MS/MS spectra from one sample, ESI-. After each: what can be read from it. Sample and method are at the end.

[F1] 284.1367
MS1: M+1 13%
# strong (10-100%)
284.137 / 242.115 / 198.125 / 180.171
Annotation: C11H18N5O4-; most likely C11H19N5O4 as [M-H]-. No structure assigned. Retention time: 10.0 min. CE 77.
Candidates for C11H19N5O4 [M-H]-, with the chance of each: 48% NC(N)=NCCCC(NC(=O)C1CCC(=O)N1)C(=O)O | 52% not listed
Peaks: 198.125 C9H16N3O2- (C2H2N2O2 lost) | 242.115 C10H16N3O4- (CH2N2 lost) | 284.137 C11H18N5O4- (precursor)

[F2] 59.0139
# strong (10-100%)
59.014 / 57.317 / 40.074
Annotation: The ion is C2H3O2-. A better scan would help confirm this. Retention time: 10.0 min. CE 77.

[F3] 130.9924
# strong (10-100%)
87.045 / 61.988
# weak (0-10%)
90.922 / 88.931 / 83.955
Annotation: Reads as inorganic or metal-containing ion. A better scan would help confirm this. Retention time: 10.0 min. CE 77.

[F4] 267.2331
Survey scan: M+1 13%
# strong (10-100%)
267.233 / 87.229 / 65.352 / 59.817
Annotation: Ion formula probably C17H31O2-. A better scan would help confirm this. Retention time: 10.0 min. CE 77.

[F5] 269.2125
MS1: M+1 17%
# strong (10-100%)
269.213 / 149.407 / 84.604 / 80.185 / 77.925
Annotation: The ion is C16H29O3-. Possibly formed in the source. Retention time: 10.0 min. CE 77.

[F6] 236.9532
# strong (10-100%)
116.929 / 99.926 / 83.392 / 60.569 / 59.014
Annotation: Reads as inorganic or metal-containing ion. A better scan would help confirm this. Retention time: 10.0 min. CE 77.

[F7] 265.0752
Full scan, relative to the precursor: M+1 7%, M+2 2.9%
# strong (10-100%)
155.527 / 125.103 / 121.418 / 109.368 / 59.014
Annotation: The ion is C10H17O6S-. A better scan would help confirm this. Retention time: 10.0 min. CE 77.
Peaks: 59.014 C2H3O2-

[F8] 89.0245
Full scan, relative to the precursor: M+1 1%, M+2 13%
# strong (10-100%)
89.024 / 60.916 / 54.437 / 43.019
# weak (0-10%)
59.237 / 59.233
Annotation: The ion is C3H5O3-. A better scan would help confirm this. Retention time: 10.0 min. CE 77.

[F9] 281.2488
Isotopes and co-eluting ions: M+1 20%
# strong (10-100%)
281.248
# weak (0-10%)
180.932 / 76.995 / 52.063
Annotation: The ion is C18H33O2-. Retention time: 10.0 min. CE 77.

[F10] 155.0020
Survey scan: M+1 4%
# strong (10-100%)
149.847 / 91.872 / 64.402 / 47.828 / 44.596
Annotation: Ion formula probably C3H7O5S-. A better scan would help confirm this. Much of the strong signal is not assigned to this ion. Retention time: 10.1 min. CE 77.

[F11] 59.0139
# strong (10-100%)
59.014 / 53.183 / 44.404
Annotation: The ion is C2H3O2-. A better scan would help confirm this. Retention time: 10.1 min. CE 77.

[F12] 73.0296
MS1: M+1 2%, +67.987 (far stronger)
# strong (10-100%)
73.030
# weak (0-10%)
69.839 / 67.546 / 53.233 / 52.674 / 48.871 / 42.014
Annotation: Ion formula probably C3H5O2-. A better scan would help confirm this. Retention time: 10.1 min. CE 77.

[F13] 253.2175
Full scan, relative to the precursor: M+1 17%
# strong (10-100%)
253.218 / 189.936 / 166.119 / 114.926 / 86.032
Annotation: The ion is C16H29O2-. Retention time: 10.1 min. CE 77.

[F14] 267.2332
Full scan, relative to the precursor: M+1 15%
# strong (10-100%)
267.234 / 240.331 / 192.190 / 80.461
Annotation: Ion formula probably C17H31O2-. A better scan would help confirm this. Retention time: 10.1 min. CE 77.

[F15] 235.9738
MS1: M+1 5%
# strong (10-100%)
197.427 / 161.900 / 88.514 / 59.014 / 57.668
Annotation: Reads as inorganic or metal-containing ion. A better scan would help confirm this. Retention time: 10.1 min. CE 77.

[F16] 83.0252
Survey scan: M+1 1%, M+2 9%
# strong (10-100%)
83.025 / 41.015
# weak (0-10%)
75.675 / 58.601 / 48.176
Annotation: The ion is C3H3N2O-. A better scan would help confirm this. Retention time: 10.1 min. CE 77.
Candidates for C3H4N2O [M-H]-, with the chance of each: 10% 1,3-Dihydroimidazol-2-one, O=c1[nH]cc[nH]1 | 90% not listed

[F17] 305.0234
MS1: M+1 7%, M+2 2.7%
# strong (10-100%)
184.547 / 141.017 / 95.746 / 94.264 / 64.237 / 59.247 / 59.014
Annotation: Probably not a sample metabolite as such: salt cluster ion, C8H12O8Na3-. Retention time: 10.1 min. CE 77.

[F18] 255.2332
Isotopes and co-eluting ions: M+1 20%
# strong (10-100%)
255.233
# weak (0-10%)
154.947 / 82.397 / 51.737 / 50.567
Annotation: The ion is C16H31O2-. A better scan would help confirm this. Retention time: 10.1 min. CE 77.

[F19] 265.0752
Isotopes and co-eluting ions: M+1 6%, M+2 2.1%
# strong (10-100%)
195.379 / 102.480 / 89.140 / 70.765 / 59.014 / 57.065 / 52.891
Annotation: The ion is C10H17O6S-. A better scan would help confirm this. Much of the strong signal is not assigned to this ion. Retention time: 10.1 min. CE 77.

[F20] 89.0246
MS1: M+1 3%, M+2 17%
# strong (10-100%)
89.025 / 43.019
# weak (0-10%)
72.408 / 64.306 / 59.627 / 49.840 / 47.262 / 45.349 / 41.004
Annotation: The ion is C3H5O3-. Retention time: 10.1 min. CE 77.

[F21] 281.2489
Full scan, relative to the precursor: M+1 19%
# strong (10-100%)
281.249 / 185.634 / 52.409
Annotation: The ion is C18H33O2-. A better scan would help confirm this. Retention time: 10.1 min. CE 77.

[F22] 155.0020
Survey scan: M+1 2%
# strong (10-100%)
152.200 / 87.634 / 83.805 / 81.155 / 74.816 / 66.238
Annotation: Ion formula probably C3H7O5S-. A better scan would help confirm this. Much of the strong signal is not assigned to this ion. Retention time: 10.1 min. CE 77.

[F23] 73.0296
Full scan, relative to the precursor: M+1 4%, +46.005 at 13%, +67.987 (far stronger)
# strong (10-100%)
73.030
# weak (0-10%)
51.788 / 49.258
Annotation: The ion is C3H5O2-. A better scan would help confirm this. Retention time: 10.1 min. CE 77.

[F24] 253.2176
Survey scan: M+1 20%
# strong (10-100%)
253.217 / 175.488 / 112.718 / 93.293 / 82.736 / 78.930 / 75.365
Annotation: The ion is C16H29O2-. A better scan would help confirm this. Much of the strong signal is not assigned to this ion. Retention time: 10.1 min. CE 77.

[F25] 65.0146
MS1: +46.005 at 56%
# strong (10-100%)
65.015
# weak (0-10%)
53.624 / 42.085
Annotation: Ion formula probably C3HN2-. A better scan would help confirm this. Retention time: 10.1 min. CE 77.

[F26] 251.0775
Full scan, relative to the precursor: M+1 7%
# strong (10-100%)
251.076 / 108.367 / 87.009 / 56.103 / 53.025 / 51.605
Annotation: The ion is C9H15O8-. A better scan would help confirm this. Retention time: 10.1 min. CE 77.

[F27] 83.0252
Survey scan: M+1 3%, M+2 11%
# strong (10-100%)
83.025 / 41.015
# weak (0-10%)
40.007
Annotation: C3H3N2O-; most likely C3H4N2O as [M-H]-. No structure assigned. Retention time: 10.1 min. CE 77.
Candidates for C3H4N2O [M-H]-, with the chance of each: 45% N-cyanoacetamide, CC(=O)NC#N | 55% not listed

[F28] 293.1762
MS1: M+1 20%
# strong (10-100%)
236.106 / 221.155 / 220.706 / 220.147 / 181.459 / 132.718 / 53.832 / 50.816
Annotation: C17H25O4-; most likely C17H26O4 as [M-H]-. No structure assigned. Retention time: 10.1 min. CE 77.
Candidates for C17H26O4 [M-H]-, with the chance of each: 36% CC(C)(C)C1=CC(O)(CCC(=O)O)C=C(C(C)(C)C)C1=O | 4% CCOC(=O)C1=CC(O)(C(C)(C)C)C(=O)C(C(C)(C)C)=C1 | 4% (3,5-ditert-butyl-4-hydroxyphenyl) 3-hydroxypropanoate, CC(C)(C)c1cc(OC(=O)CCO)cc(C(C)(C)C)c1O | 56% not listed
Peaks: 220.147 C14H20O2-• | 221.155 C14H21O2- (C3H4O2 lost) | 236.106 C13H16O4-•

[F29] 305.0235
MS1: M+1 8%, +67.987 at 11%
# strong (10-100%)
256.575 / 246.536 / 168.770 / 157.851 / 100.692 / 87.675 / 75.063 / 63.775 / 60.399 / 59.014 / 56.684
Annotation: Probably not a sample metabolite as such: salt cluster ion, C8H12O8Na3-. A better scan would help confirm this. Retention time: 10.1 min. CE 77.

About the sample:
Instrument: Thermo Orbitrap Exploris 240
Run type: pooled QC
Run details: material: Bacterial cells
Data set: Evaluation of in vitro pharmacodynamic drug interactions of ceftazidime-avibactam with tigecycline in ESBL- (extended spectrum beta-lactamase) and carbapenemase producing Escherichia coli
